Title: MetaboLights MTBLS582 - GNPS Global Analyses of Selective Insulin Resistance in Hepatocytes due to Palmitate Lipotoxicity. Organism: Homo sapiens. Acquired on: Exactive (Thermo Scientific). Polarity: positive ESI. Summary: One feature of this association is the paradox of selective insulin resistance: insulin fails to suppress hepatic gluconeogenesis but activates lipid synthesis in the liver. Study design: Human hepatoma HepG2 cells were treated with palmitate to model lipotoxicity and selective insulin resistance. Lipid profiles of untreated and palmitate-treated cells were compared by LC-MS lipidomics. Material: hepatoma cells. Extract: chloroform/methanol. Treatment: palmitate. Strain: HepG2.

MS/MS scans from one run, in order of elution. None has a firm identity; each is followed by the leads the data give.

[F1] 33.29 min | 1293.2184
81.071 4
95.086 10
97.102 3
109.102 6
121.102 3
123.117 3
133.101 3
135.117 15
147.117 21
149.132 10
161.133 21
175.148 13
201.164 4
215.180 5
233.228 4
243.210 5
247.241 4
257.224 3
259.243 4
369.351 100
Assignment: Fragments with one fitting formula: 147.117 C11H15+, 135.117 C10H15+, 109.102 C8H13+, 95.086 C7H11+.

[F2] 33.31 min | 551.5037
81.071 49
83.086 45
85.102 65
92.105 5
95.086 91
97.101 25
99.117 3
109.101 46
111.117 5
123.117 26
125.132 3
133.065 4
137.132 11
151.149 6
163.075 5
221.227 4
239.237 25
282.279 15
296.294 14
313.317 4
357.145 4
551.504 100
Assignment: Composition C35H67O4+; not identified further. Class: Glycerolipids. Estimated probability 1.00.
Peaks:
551.504: precursor
151.149: C11H19+
137.132: C10H17+
133.065: C9H9O+
123.117: C9H15+
111.117: C8H15+
109.101: C8H13+
97.101: C7H13+
95.086: C7H11+
85.102: C6H13+
83.086: C6H11+
81.071: C6H9+

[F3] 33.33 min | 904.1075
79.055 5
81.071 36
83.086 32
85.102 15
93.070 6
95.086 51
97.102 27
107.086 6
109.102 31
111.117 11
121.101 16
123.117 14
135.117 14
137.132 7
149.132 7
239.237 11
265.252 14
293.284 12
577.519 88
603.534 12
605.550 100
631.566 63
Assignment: Fragments with one fitting formula: 123.117 C9H15+, 121.101 C9H13+, 111.117 C8H15+, 109.102 C8H13+, 107.086 C8H11+, 97.102 C7H13+, 95.086 C7H11+, 93.070 C7H9+, 85.102 C6H13+, 83.086 C6H11+, 81.071 C6H9+, 79.055 C6H7+.

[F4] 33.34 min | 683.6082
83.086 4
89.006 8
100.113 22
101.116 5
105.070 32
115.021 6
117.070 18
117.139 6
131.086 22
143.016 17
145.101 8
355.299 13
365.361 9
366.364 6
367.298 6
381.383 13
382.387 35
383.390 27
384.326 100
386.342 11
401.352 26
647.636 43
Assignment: Mass differences fit HCl to 647.636. Fragments with one fitting formula: 131.086 C10H11+, 117.139 C6H17N2+, 117.070 C9H9+, 105.070 C8H9+, 100.113 C6H14N+.

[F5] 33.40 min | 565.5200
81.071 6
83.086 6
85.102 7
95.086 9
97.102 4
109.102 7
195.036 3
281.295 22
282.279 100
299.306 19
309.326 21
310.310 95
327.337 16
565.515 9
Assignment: Tentative composition C36H69O4+. This spectrum alone may not be enough to confirm it. Some main peaks are unassigned, so the spectrum may be mixed.

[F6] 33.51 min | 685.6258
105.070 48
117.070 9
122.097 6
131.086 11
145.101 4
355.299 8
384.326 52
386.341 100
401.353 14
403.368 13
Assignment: Tentative composition C44H81N2O3+.

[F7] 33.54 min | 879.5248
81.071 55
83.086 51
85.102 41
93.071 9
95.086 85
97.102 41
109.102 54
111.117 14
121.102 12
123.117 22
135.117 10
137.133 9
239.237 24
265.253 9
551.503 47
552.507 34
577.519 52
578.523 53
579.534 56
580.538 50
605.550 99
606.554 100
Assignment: Fragments with one fitting formula: 137.133 C10H17+, 135.117 C10H15+, 123.117 C9H15+, 121.102 C9H13+, 111.117 C8H15+, 109.102 C8H13+, 97.102 C7H13+, 95.086 C7H11+, 93.071 C7H9+, 85.102 C6H13+, 83.086 C6H11+, 81.071 C6H9+.

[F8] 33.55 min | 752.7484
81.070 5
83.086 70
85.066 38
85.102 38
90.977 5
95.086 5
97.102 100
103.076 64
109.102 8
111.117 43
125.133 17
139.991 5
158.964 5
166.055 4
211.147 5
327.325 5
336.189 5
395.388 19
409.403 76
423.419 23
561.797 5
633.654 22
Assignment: Likely formula C48H94O4 ([M+NH4]+, ion C48H98NO4+). Class: Glycerolipids. Estimated probability 0.79.
Peaks:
125.133: C9H17+
111.117: C8H15+
109.102: C8H13+
103.076: C5H11O2+
97.102: C7H13+
95.086: C7H11+
85.102: C6H13+
85.066: C5H9O+
83.086: C6H11+
81.070: C6H9+

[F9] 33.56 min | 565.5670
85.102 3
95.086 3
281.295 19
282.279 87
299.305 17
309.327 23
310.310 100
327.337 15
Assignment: Composition C36H73N2O2+; not identified further.

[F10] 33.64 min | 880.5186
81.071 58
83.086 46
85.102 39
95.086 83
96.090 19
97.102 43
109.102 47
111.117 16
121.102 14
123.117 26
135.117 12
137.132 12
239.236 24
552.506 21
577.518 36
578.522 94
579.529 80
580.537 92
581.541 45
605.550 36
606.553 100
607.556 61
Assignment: Fragments with one fitting formula: 135.117 C10H15+, 123.117 C9H15+, 121.102 C9H13+, 111.117 C8H15+, 109.102 C8H13+, 97.102 C7H13+, 95.086 C7H11+, 85.102 C6H13+, 83.086 C6H11+, 81.071 C6H9+.

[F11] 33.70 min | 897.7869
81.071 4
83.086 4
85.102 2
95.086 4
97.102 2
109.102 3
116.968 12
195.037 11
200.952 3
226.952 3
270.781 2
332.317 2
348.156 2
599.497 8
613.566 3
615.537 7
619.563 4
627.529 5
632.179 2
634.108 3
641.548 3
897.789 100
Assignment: Tentative composition C56H106NaO6+. This ion alone may not settle the call.

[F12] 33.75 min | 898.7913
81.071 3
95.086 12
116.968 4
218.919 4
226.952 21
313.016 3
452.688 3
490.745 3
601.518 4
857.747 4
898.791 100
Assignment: Fragments with one fitting formula: 95.086 C7H11+, 81.071 C6H9+.

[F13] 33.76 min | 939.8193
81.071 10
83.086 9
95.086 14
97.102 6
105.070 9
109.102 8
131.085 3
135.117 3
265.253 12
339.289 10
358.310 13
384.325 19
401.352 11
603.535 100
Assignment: Fragments with one fitting formula: 109.102 C8H13+, 105.070 C8H9+, 97.102 C7H13+, 95.086 C7H11+, 83.086 C6H11+, 81.071 C6H9+.

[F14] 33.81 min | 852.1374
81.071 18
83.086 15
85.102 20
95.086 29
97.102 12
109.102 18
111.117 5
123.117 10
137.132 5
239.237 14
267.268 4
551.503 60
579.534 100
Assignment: Fragments with one fitting formula: 123.117 C9H15+, 109.102 C8H13+, 97.102 C7H13+, 95.086 C7H11+, 85.102 C6H13+, 83.086 C6H11+, 81.071 C6H9+.

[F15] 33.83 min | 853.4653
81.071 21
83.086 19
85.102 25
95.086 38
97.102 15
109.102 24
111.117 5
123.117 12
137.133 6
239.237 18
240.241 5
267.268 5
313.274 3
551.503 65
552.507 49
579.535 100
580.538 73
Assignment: Fragments with one fitting formula: 137.133 C10H17+, 123.117 C9H15+, 109.102 C8H13+, 97.102 C7H13+, 95.086 C7H11+, 85.102 C6H13+, 83.086 C6H11+, 81.071 C6H9+.

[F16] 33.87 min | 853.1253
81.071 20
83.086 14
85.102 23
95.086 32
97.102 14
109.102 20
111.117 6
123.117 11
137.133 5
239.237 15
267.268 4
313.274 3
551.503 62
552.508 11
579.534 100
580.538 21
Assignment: Fragments with one fitting formula: 123.117 C9H15+, 111.117 C8H15+, 109.102 C8H13+, 97.102 C7H13+, 95.086 C7H11+, 85.102 C6H13+, 83.086 C6H11+, 81.071 C6H9+.

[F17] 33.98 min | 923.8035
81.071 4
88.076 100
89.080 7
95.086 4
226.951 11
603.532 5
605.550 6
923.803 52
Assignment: Composition C58H108NaO6+; not identified further. This ion alone may not settle the call. Some main peaks are unassigned, so the spectrum may be mixed.

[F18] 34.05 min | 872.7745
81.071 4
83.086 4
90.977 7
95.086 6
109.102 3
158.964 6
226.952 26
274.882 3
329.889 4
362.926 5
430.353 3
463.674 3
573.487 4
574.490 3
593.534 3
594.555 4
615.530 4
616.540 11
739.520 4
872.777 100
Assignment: Tentative composition C54H104NaO6+. What was isolated is the M+1 isotope of that ion.

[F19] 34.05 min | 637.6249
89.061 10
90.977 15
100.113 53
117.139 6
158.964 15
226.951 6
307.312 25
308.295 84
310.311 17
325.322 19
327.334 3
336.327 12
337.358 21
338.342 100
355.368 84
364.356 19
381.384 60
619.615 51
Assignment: Likely formula C40H80N2O3 ([M+H]+, ion C40H81N2O3+).

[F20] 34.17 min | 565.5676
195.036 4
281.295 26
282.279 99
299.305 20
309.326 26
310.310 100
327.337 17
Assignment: Composition C36H73N2O2+; not identified further.

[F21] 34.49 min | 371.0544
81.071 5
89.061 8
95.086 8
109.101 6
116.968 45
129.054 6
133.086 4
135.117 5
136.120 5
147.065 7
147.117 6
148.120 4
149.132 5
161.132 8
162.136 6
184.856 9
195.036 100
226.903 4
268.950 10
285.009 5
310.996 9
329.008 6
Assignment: Fragments with one fitting formula: 109.101 C8H13+, 95.086 C7H11+, 89.061 C4H9O2+, 81.071 C6H9+.

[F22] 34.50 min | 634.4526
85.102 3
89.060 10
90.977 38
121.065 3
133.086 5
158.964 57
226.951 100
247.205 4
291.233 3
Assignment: Composition C33H64NO10+; not identified further. Some main peaks are unassigned, so the spectrum may be mixed.
